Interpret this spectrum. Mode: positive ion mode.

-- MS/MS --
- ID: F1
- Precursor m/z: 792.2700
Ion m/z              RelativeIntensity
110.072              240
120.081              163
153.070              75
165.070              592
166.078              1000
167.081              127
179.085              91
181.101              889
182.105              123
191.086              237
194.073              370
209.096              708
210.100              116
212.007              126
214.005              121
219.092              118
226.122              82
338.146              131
Small ions: 120.081 C8H10N+, 110.072 C5H8N3+. Commonly read as 120.081 (phenylalanine immonium), 110.072 (histidine immonium), though other structures fit. Eluted at 705 s.

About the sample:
Source: Theonella swinhoei
Mass spectrometer: Q Exactive
Preparation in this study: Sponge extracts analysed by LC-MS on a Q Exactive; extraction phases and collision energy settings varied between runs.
Material: sponge tissue
Study: Theonella swinhoei (white chemotype)
Accession: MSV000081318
